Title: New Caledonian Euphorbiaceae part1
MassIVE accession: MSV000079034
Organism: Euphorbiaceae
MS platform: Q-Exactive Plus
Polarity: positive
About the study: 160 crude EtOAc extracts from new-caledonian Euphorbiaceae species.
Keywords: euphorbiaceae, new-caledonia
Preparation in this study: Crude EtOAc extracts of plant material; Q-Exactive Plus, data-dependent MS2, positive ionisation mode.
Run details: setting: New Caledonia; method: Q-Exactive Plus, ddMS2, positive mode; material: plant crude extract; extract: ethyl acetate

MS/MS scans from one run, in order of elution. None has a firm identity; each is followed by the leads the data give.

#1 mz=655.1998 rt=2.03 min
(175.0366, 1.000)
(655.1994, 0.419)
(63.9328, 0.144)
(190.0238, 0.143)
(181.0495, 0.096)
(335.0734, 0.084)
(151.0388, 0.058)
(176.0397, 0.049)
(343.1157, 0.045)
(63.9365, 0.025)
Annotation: Unknown.

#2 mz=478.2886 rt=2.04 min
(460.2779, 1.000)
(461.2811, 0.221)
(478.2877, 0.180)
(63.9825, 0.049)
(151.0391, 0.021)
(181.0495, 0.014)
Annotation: Unassigned.

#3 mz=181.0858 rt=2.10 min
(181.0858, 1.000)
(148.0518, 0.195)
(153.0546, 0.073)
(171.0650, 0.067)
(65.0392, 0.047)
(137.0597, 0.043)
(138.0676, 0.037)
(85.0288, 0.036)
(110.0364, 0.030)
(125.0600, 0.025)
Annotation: Fragments with one fitting formula: 125.0600 C7H9O2+, 85.0288 C4H5O2+, 65.0392 C5H5+.

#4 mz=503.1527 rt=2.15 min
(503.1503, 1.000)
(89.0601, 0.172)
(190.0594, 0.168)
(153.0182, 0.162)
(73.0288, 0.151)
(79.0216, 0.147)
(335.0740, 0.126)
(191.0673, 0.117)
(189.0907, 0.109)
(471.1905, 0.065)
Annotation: Fragments with one fitting formula: 89.0601 C4H9O2+, 73.0288 C3H5O2+.

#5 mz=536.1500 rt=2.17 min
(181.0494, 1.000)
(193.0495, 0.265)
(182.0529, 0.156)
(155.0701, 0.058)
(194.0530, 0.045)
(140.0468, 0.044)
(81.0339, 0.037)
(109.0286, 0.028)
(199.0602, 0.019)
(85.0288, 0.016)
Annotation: Tentative composition C25H27O13+. What was isolated is the M+1 isotope of that ion. Confidence 0.65.

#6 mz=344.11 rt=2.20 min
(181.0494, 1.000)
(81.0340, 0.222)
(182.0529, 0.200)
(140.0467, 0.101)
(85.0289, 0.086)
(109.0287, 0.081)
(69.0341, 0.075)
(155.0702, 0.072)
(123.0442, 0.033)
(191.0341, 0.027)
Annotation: Fragments with one fitting formula: 109.0287 C6H5O2+, 85.0289 C4H5O2+, 81.0340 C5H5O+, 69.0341 C4H5O+.

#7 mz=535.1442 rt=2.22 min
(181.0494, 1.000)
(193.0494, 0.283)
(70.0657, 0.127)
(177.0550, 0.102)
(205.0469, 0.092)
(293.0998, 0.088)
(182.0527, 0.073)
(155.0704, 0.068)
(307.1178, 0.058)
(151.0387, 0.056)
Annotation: Fragments with one fitting formula: 155.0704 C8H11O3+, 70.0657 C4H8N+.

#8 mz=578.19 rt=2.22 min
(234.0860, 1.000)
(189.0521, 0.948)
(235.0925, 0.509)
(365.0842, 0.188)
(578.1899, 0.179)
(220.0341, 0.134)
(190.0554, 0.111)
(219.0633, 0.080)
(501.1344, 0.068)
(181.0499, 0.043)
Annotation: Ion C26H34NaO13+, likely [M+Na]+ of C26H34O13; structure open. Class: Tannins. What was isolated is the M+1 isotope of that ion. Confidence 0.86.

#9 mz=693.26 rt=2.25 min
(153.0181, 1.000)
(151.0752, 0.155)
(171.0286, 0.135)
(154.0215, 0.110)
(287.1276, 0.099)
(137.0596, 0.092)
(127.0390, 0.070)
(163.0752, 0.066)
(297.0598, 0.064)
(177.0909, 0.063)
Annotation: Ion C33H42NO15+, likely [M+NH4]+ of C33H38O15; structure open. What was isolated is the M+1 isotope of that ion. Confidence 0.72.

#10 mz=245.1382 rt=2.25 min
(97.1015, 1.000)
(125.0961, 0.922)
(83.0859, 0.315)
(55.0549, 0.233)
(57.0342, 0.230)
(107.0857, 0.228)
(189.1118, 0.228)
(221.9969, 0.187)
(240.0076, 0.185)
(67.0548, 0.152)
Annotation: Fragments with one fitting formula: 125.0961 C8H13O+, 107.0857 C8H11+, 97.1015 C7H13+, 83.0859 C6H11+, 67.0548 C5H7+, 57.0342 C3H5O+, 55.0549 C4H7+.

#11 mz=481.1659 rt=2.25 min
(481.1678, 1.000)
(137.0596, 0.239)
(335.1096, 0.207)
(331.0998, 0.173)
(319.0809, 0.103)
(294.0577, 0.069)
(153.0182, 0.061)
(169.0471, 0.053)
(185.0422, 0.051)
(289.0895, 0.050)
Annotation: Not annotated.

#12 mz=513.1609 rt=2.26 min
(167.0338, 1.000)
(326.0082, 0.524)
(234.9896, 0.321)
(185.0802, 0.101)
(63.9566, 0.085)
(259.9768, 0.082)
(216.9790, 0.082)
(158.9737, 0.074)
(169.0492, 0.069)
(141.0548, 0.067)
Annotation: Fragments with one fitting formula: 141.0548 C7H9O3+.

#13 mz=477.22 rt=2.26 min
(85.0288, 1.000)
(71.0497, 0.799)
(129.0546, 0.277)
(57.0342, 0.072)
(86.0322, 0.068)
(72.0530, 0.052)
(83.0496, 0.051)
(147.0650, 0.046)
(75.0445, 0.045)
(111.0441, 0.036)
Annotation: Fragments with one fitting formula: 129.0546 C6H9O3+, 85.0288 C4H5O2+, 83.0496 C5H7O+, 71.0497 C4H7O+, 57.0342 C3H5O+.

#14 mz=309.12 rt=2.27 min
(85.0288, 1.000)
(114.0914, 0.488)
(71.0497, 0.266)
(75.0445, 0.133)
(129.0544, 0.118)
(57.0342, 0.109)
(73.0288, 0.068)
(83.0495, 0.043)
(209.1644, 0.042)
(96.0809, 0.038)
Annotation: Fragments with one fitting formula: 114.0914 C6H12NO+, 85.0288 C4H5O2+, 75.0445 C3H7O2+, 73.0288 C3H5O2+, 71.0497 C4H7O+, 57.0342 C3H5O+.

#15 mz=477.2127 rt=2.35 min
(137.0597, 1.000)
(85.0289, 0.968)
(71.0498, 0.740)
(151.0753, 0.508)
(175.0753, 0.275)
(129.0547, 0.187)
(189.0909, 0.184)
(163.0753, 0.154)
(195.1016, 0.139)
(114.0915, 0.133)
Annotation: Fragments with one fitting formula: 129.0547 C6H9O3+, 114.0915 C6H12NO+, 85.0289 C4H5O2+, 71.0498 C4H7O+.
